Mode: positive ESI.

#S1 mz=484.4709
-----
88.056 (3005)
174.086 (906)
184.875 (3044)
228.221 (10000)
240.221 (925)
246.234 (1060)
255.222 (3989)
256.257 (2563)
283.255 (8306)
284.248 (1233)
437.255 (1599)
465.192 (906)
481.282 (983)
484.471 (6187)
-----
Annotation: Ion formula probably C30H62NO3+. A better scan would help confirm this. Some main peaks are unassigned, so the spectrum may be mixed. Observed at 6.6 min.

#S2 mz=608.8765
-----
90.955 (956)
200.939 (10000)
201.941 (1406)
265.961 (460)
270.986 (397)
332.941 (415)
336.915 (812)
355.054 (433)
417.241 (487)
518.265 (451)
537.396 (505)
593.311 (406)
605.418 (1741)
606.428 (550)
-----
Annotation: Probably not a sample metabolite as such: salt cluster ion, C7H9N2O18Na7K+. A better scan would help confirm this. (p = 0.78). Observed at 6.8 min.

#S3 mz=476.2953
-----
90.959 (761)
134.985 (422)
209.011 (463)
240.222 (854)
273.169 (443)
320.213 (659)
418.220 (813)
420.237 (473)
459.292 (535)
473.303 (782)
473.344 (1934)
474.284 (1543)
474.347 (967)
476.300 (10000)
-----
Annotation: Ion formula probably C25H43NNaO6+. A better scan would help confirm this. Observed at 6.8 min.

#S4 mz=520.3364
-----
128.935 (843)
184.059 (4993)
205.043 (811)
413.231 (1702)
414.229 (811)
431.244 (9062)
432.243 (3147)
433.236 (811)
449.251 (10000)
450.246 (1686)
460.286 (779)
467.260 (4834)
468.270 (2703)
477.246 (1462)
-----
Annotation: Tentatively the lipid LPC 18:2 (C26H50NO7P, [M+H]+). A better scan would help confirm this. (p = 0.63). Observed at 5.8 min.
Peak assignments: 184.059 C8H10NO4+ | 431.244 C21H38NO6P+• | 433.236 C21H38O7P+ (C5H13N lost)

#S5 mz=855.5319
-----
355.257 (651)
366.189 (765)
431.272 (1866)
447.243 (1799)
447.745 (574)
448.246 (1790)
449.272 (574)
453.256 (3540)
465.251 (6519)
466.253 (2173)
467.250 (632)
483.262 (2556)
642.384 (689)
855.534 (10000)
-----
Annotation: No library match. Formula: undetermined. Observed at 4.7 min.

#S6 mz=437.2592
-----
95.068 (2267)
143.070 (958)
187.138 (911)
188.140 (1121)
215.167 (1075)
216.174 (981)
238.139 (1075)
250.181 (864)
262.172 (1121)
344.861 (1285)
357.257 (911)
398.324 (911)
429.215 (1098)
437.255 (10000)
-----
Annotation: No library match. Formula: undetermined. Observed at 5.8 min.

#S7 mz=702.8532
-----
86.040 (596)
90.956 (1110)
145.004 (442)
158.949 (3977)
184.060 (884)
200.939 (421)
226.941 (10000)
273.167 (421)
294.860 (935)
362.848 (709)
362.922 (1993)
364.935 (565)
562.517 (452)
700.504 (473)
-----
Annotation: Probably not a sample metabolite as such: salt cluster ion, C7H14O21P2Na9+. A better scan would help confirm this. (p = 0.65). Observed at 6.8 min.

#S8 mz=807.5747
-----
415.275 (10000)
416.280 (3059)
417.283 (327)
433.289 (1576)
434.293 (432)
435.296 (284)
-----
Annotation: Composition C48H80NaO8+; not identified further. A better scan would help confirm this. Some main peaks are unassigned, so the spectrum may be mixed. Observed at 5.6 min.

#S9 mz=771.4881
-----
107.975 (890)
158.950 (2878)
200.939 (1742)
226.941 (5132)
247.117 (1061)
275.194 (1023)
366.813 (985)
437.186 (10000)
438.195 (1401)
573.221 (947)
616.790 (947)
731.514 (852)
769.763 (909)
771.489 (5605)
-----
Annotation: Ion formula probably C40H72N2O10P+. A better scan would help confirm this. Some main peaks are unassigned, so the spectrum may be mixed. Observed at 6.5 min.

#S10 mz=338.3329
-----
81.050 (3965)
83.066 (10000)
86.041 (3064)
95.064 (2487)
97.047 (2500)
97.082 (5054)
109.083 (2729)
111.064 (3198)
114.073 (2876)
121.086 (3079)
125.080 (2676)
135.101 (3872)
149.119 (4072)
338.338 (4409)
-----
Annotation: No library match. Formula: undetermined. Small ions: 135.101 C6H15O3+, 121.086 C5H13O3+. Observed at 6.4 min.

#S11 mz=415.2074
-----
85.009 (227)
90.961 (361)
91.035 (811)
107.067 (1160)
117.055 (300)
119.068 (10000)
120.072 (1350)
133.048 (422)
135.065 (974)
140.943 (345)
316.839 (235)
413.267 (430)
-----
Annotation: Ion formula probably C22H32NaO6+. A better scan would help confirm this. Observed at 5.3 min.

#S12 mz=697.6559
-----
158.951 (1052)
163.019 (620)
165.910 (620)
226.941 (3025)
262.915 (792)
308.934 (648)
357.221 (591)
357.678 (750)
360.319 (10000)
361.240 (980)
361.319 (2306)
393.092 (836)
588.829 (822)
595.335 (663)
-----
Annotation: Composition C44H86N2NaO2+; not identified further. A better scan would help confirm this. Some main peaks are unassigned, so the spectrum may be mixed. Observed at 6.4 min.

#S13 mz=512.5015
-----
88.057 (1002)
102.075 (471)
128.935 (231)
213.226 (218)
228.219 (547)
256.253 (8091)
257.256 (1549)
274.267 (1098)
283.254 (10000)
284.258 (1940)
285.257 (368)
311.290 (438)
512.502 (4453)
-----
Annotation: Ion formula probably C32H66NO3+. A better scan would help confirm this. Some main peaks are unassigned, so the spectrum may be mixed. Observed at 6.7 min.

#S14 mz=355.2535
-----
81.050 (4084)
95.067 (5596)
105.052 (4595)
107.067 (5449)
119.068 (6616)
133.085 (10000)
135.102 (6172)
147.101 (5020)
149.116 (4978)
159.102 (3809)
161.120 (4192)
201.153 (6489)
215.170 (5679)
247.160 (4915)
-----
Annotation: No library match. Formula: undetermined. Small ions: 149.116 C7H17O3+, 135.102 C6H15O3+. Observed at 6.0 min.

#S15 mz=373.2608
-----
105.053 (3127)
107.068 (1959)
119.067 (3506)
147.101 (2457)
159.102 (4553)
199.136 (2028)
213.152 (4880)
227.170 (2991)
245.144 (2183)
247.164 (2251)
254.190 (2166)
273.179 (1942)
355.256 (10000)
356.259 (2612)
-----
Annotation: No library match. Formula: undetermined. Small ions: 159.102 C8H15O3+. Observed at 5.5 min.

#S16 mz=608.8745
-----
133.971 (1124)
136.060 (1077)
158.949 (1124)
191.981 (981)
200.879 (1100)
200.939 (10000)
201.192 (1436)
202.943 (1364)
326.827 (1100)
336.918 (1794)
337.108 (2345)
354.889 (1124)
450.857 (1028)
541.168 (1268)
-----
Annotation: Likely inorganic or metal-containing ion. A better scan would help confirm this. (p = 0.75). Observed at 6.2 min.

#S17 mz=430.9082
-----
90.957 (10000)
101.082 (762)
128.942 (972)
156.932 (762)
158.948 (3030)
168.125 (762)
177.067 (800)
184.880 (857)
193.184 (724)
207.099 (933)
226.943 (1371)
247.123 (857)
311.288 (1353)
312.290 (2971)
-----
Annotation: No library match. Formula: undetermined. Small ions: 101.082 C3H9N4+. Observed at 6.3 min.

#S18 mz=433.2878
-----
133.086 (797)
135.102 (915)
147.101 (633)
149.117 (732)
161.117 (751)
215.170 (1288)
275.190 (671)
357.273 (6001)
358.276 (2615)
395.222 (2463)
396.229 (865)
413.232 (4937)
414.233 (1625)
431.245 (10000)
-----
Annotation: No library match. Formula: undetermined. Small ions: 149.117 C7H17O3+, 135.102 C6H15O3+. Observed at 5.7 min.

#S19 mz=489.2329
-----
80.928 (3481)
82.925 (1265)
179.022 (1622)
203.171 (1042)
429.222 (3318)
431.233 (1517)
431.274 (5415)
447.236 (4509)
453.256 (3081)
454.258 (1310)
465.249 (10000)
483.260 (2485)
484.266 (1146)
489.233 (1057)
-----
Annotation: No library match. Formula: undetermined. Precursor loses HCl to 453.256. Observed at 4.7 min.

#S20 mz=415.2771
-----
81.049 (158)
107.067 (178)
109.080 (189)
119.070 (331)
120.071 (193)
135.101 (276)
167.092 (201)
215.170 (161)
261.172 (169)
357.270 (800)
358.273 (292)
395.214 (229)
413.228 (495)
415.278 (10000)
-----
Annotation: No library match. Formula: undetermined. Small ions: 135.101 C6H15O3+, 119.070 C5H11O3+. Observed at 5.6 min.

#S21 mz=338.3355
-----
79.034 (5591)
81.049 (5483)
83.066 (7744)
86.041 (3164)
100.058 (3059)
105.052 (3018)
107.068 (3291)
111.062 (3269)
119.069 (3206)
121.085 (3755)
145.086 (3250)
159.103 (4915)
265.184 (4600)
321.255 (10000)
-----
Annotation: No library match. Formula: undetermined. Small ions: 121.085 C5H13O3+. Observed at 5.8 min.

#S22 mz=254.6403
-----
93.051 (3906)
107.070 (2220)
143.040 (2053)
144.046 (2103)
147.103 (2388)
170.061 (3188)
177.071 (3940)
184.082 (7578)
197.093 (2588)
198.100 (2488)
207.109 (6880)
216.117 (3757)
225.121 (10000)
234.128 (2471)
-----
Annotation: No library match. Formula: undetermined. Observed at 5.8 min.

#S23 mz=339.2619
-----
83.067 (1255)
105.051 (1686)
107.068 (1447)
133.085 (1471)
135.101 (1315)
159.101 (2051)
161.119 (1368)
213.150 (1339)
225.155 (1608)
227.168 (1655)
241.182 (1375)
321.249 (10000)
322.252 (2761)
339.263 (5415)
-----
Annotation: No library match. Formula: undetermined. Small ions: 135.101 C6H15O3+. Observed at 5.7 min.

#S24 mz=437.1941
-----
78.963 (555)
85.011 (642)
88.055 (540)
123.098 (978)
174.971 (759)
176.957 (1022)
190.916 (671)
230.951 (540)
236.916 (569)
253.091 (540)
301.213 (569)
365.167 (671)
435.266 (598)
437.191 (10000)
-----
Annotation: Ion formula probably C24H30NaO6+. A better scan would help confirm this. Observed at 6.3 min.

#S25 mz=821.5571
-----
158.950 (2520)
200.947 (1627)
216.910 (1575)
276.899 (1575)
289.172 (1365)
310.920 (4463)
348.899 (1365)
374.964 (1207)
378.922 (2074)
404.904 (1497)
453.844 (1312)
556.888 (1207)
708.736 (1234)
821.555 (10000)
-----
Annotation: Ion formula probably C48H78NaO9+. Another ion of the same compound would help confirm this. Some main peaks are unassigned, so the spectrum may be mixed. Observed at 6.8 min.

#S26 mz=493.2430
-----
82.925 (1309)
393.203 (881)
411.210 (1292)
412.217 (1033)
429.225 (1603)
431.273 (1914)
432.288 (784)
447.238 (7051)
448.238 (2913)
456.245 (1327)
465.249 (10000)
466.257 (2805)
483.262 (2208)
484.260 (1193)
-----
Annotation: Ion formula probably C27H33N4O5+. A better scan would help confirm this. (p = 0.74). Observed at 4.7 min.
Peak assignments: 429.225 C23H31N3O5+• | 447.238 C26H31N4O3+ (CH2O2 lost) | 465.249 C26H33N4O4+ (CO lost)

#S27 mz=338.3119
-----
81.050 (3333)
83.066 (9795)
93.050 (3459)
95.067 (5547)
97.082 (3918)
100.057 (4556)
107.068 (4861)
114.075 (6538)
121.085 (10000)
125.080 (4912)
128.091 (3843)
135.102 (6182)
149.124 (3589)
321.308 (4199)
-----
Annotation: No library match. Formula: undetermined. Small ions: 135.102 C6H15O3+. Observed at 6.3 min.

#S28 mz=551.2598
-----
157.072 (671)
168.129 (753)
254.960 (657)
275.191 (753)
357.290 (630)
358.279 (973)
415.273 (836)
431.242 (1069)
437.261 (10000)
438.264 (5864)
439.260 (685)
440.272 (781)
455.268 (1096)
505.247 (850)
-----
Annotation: Ion formula probably C30H40NaO8+. A better scan would help confirm this. Some main peaks are unassigned, so the spectrum may be mixed. Observed at 5.9 min.

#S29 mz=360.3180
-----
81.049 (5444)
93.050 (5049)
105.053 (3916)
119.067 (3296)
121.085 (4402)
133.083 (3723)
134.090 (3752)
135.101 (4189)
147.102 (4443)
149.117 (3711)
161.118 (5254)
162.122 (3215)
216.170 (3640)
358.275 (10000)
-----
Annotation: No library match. Formula: undetermined. Small ions: 149.117 C7H17O3+, 147.102 C7H15O3+, 135.101 C6H15O3+. Observed at 5.9 min.

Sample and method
MS platform: maXis
This injection: method: polar C18 reverse phase, positive ESI, maXis Q-ToF; time: 72 h anaerobic incubation; strain: Propionibacterium acnes HL001PA1; run type: medium control; medium: reinforced clostridial medium with bile salts; extract: methanol
Project: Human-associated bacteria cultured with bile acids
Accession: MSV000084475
